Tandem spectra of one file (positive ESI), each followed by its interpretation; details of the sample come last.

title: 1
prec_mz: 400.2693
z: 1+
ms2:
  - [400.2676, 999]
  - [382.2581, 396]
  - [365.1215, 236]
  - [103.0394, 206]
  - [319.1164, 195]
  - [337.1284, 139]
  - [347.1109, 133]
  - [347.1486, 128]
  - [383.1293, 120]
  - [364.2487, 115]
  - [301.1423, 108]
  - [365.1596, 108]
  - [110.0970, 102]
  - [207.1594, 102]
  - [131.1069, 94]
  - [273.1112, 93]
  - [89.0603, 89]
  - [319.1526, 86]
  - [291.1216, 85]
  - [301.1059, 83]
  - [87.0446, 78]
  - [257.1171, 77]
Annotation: Precursor loses 2 H2O to 364.2487. By mass alone: 131.1069 C7H15O2+, 110.0970 C7H12N+, 103.0394 C4H7O3+. RT 4.2 min.

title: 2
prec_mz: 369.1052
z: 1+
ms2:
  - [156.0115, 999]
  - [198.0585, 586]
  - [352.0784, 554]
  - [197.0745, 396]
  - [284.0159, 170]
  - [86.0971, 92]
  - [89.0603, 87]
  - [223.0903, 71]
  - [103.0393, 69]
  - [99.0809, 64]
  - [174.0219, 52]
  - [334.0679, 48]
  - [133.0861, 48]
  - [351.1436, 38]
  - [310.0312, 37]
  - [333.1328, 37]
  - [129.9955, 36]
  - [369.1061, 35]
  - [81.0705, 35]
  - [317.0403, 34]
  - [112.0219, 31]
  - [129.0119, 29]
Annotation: Precursor loses NH3 to 352.0784. By mass alone: 103.0393 C4H7O3+, 89.0603 C4H9O2+, 86.0971 C5H12N+. Tentative formulas, best first: C15H21N4O3S2+ (92% of fragment height). If right, neutral C15H20N4O3S2, [M+H]+. RT 4.6 min.

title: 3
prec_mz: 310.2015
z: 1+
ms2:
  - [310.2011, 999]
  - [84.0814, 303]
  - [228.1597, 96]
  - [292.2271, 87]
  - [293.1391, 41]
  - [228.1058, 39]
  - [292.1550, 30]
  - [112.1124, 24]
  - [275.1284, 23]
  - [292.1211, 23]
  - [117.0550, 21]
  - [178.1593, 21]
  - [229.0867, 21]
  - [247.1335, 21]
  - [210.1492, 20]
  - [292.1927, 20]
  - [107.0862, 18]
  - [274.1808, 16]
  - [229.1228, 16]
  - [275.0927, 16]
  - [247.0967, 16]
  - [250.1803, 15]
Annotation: Fragment formulas: 228.1597 C12H22NO3+, 84.0814 C5H10N+. Ion C17H28NO4+, likely [M+H]+ of C17H27NO4; structure open. RT 5.1 min.

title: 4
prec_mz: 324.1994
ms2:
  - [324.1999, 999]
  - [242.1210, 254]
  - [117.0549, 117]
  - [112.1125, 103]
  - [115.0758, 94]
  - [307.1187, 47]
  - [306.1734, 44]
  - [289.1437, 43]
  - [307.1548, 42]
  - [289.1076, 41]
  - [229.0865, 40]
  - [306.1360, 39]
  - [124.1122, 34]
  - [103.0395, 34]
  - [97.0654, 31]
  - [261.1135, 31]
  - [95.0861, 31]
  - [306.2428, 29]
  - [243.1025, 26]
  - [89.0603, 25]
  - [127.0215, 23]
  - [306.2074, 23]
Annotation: By mass alone: 117.0549 C5H9O3+, 115.0758 C6H11O2+, 112.1125 C7H14N+. RT 5.1 min.

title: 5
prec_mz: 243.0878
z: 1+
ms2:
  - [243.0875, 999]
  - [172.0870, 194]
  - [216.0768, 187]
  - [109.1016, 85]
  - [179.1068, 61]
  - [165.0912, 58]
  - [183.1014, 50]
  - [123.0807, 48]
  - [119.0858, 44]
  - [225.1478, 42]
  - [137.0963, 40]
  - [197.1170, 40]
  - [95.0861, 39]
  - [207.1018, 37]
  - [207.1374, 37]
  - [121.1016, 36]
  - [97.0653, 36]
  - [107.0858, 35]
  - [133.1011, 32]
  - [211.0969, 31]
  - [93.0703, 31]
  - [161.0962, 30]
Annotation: Precursor loses HCN to 216.0768. [M+H]+ of C12H10N4O2; probably lumichrome, Cc1cc2nc3[nH]c(=O)[nH]c(=O)c3nc2cc1C or a near isomer. RT 5.3 min.

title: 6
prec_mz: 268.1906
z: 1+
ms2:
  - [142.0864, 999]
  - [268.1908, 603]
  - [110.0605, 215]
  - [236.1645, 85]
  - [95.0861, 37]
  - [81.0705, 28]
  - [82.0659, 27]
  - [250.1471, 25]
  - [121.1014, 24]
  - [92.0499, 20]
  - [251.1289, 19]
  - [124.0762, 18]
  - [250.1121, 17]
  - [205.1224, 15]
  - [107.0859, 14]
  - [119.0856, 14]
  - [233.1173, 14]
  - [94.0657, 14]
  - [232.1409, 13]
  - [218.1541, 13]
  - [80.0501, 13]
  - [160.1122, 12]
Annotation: Ion C15H26NO3+, likely [M+H]+ of C15H25NO3; structure open. RT 5.5 min.

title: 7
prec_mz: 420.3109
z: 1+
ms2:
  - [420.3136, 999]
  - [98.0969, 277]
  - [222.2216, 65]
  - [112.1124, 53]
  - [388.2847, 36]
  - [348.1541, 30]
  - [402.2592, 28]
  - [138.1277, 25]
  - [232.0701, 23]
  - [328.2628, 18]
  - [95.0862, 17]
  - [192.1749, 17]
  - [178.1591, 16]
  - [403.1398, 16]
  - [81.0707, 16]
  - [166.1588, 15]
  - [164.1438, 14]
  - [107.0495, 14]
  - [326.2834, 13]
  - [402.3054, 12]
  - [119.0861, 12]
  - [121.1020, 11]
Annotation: Precursor loses CH4O to 388.2847. Assigned ions: 388.2847 C24H38NO3+, 222.2216 C15H28N+, 112.1124 C7H14N+, 98.0969 C6H12N+. Ion C25H42NO4+, likely [M+H]+ of C25H41NO4; structure open. RT 5.7 min.

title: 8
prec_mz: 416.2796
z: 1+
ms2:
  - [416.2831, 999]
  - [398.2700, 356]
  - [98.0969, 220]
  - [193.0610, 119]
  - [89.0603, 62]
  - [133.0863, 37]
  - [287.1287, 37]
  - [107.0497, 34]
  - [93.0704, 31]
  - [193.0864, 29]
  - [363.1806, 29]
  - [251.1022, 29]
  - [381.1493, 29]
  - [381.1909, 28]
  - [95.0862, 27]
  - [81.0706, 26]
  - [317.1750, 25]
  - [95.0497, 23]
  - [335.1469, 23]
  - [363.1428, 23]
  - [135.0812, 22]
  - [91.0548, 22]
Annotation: Precursor loses H2O to 398.2700. By mass alone: 133.0863 C6H13O3+, 98.0969 C6H12N+, 89.0603 C4H9O2+. RT 5.9 min.

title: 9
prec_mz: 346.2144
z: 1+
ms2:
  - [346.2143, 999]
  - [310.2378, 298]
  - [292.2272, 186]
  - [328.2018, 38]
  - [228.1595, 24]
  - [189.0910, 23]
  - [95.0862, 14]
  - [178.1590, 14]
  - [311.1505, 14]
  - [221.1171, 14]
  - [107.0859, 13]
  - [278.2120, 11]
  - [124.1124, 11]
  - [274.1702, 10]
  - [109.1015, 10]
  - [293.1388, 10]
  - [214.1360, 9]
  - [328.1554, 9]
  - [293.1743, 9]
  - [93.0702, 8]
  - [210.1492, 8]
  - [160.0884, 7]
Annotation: Precursor loses HCl to 310.2378. Tentative formulas, best first: C18H33ClNO3+ (76% of fragment height). RT 6.0 min.

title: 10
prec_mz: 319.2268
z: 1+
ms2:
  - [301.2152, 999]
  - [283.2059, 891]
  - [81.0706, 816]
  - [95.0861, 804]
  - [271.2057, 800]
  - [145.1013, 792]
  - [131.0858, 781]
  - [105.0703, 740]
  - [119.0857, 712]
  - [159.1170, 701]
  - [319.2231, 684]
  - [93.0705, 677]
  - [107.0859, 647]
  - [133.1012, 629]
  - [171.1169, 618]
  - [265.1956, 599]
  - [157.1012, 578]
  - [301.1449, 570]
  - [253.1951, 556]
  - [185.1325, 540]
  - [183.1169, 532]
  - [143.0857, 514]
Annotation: Precursor loses 2 H2O to 283.2059, 3 H2O to 265.1956. Fragments: 283.2059 C20H27O+, 271.2057 C19H27O+, 145.1013 C11H13+, 131.0858 C10H11+, 95.0861 C7H11+, 81.0706 C6H9+. Ion formula C20H31O3+; adduct and structure open. RT 6.0 min.

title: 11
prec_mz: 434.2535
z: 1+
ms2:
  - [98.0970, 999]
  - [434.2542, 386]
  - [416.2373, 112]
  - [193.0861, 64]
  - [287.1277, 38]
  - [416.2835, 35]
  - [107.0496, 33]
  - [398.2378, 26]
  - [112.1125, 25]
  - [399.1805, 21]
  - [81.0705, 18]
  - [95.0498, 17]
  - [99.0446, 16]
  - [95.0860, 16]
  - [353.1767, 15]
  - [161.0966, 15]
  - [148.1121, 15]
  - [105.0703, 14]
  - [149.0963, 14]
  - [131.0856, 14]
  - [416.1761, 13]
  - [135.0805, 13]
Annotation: Ion C24H36NO6+, likely [M+H]+ of C24H35NO6; structure open. RT 6.4 min.

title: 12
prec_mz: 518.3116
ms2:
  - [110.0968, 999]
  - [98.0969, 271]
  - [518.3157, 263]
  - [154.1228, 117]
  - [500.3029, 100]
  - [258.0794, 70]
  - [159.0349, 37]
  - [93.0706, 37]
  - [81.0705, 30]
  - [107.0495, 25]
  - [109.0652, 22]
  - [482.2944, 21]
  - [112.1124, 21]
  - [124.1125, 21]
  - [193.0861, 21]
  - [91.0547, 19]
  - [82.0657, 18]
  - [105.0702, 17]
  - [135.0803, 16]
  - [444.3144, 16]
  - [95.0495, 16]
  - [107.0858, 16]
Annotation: Main product ions: 500.3029 C29H42NO6+, 154.1228 C9H16NO+, 110.0968 C7H12N+, 98.0969 C6H12N+. Best ion formula, uncertain: C29H44NO7+. RT 7.3 min.

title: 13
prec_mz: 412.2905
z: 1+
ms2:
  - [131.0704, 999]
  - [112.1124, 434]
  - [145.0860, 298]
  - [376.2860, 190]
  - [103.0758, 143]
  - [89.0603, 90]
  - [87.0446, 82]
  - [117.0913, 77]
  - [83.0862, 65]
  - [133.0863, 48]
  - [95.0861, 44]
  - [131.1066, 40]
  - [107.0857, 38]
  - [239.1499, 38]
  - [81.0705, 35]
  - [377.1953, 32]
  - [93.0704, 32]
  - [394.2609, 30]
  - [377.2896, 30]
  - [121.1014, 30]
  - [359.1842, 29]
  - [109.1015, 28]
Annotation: Best ion formula, uncertain: C19H42NO8+. RT 7.5 min.

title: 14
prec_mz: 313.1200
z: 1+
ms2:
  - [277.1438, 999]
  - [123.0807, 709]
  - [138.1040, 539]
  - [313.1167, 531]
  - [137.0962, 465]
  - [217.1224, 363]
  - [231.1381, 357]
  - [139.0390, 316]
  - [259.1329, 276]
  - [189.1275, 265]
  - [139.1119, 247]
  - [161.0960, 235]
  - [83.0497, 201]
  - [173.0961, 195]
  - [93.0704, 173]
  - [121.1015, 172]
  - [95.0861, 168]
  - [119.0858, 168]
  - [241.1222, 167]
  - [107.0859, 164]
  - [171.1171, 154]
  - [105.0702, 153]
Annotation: Precursor loses HCl to 277.1438. By mass alone: 139.0390 C7H7O3+, 137.0962 C9H13O+, 123.0807 C8H11O+. Tentative formulas, best first: C16H22ClO4+ (100% of fragment height). RT 7.5 min.

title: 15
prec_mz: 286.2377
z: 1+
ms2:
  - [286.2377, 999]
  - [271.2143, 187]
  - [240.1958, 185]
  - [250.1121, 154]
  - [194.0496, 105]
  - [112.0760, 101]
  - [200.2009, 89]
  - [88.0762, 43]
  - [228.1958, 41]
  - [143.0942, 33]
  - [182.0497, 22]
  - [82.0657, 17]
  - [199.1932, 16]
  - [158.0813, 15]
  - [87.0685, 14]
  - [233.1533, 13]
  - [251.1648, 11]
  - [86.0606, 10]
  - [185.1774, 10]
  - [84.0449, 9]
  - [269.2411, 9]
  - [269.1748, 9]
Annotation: Precursor loses C2H6O to 240.1958. Best ion formula, uncertain: C16H32NO3+. This scan alone may not settle the call. RT 7.5 min.

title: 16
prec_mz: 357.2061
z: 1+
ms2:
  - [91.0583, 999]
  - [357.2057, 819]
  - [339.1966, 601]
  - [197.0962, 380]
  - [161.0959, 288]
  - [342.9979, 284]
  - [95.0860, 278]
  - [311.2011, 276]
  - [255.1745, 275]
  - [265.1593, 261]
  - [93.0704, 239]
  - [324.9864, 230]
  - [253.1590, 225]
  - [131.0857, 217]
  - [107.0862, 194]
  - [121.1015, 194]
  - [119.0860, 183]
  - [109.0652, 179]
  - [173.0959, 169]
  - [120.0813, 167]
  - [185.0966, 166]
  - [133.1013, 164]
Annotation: Precursor loses H2O to 339.1966, CH2O2 to 311.2011. By mass alone: 131.0857 C10H11+, 95.0860 C7H11+, 93.0704 C7H9+. RT 8.1 min.

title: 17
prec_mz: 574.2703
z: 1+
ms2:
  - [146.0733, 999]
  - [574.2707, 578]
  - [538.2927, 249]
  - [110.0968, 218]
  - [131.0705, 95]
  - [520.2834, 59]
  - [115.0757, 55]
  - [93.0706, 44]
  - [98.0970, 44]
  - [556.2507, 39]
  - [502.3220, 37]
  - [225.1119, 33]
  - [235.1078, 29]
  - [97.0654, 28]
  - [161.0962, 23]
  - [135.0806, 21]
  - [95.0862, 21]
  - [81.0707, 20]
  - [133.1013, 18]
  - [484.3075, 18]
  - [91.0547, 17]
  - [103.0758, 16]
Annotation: By mass alone: 131.0705 C6H11O3+, 115.0757 C6H11O2+, 110.0968 C7H12N+. RT 8.2 min.

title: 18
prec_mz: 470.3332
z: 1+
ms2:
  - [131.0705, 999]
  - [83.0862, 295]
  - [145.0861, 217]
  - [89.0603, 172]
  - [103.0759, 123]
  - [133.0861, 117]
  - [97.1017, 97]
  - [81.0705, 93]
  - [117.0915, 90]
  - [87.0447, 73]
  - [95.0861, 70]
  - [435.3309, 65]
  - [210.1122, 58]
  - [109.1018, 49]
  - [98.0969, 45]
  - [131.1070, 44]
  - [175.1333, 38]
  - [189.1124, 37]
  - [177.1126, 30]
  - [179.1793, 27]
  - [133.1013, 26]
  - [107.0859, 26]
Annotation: Best ion formula, uncertain: C22H48NO9+. This scan alone may not settle the call. RT 8.2 min.

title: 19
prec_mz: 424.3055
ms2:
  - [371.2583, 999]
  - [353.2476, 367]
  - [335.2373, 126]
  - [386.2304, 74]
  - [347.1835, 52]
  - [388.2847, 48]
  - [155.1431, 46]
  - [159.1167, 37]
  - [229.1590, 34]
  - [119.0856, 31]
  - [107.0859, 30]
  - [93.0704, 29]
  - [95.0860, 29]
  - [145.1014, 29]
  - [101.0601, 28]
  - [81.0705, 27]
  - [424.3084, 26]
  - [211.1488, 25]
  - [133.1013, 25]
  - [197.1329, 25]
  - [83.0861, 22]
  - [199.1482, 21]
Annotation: Main product ions: 388.2847 C24H38NO3+, 371.2583 C24H35O3+, 353.2476 C24H33O2+, 335.2373 C24H31O+. Tentatively 3-Dehydrocholic acid, CC(CCC(=O)O)C1CCC2C3C(O)CC4CC(=O)CCC4(C)C3CC(O)C12C (C24H38O5, [M+NH4]+). RT 8.5 min.
Structure candidates for C24H38O5 [M+NH4]+, most likely first: 3-Dehydrocholic acid, CC(CCC(=O)O)C1CCC2C3C(O)CC4CC(=O)CCC4(C)C3CC(O)C12C, p=52% | 6alpha,7alpha-Dihydroxy-3-oxo-5beta-cholan-24-oic Acid, CC(CCC(=O)O)C1CCC2C3C(O)C(O)C4CC(=O)CCC4(C)C3CCC12C, p=6% | 6beta,12alpha-Dihydroxy-3-oxo-5beta-cholan-24-oic Acid, CC(CCC(=O)O)C1CCC2C3CC(O)C4CC(=O)CCC4(C)C3CC(O)C12C, p=5% | CC(CCC(=O)O)C1CCC2C3CCC4CC(O)CC(=O)C4(C)C3CC(O)C12C, p=5% | not listed, p=32%

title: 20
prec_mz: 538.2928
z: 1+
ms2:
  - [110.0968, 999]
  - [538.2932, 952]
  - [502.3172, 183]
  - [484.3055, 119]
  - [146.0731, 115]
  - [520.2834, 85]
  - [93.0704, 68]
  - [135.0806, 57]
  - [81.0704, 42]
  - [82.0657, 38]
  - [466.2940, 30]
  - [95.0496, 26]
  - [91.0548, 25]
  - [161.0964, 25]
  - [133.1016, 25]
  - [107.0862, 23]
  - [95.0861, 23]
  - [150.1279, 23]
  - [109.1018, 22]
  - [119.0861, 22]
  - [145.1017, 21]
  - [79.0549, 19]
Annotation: Precursor loses HCl to 502.3172. By mass alone: 135.0806 C9H11O+, 110.0968 C7H12N+, 93.0704 C7H9+. Tentative formulas, best first: C29H45ClNO6+ (100% of fragment height). RT 8.5 min.

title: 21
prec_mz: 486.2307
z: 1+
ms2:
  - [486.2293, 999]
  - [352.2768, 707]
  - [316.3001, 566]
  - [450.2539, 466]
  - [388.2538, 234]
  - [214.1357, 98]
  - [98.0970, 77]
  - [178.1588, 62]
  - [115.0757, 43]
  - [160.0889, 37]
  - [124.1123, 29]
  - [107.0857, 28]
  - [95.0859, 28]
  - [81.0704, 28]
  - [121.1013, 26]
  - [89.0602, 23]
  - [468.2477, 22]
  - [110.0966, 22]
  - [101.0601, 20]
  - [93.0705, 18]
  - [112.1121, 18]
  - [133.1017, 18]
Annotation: Precursor loses HCl to 450.2539, H3PO4 to 388.2538. By mass alone: 115.0757 C6H11O2+, 98.0970 C6H12N+. RT 8.8 min.

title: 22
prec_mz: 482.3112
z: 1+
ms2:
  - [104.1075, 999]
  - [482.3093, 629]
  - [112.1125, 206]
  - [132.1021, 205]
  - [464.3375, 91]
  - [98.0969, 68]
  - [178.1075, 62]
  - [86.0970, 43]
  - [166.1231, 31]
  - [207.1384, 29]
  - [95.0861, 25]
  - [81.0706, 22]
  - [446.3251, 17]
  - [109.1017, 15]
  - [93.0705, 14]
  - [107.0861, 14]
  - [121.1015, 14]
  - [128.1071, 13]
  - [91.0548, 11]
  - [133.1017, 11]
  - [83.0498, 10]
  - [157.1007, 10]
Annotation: By mass alone: 132.1021 C6H14NO2+, 112.1125 C7H14N+, 104.1075 C5H14NO+. Tentative formulas, best first: C26H44NO7+ (87% of fragment height). RT 8.8 min.

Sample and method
Source given for the study: environmental samples
Mass spectrometer: Q Exactive
Preparation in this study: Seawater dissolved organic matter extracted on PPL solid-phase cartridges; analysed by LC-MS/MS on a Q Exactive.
Setting: coastal survey (SMART)
Material: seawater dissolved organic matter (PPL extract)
Extract: PPL solid phase extraction
Project: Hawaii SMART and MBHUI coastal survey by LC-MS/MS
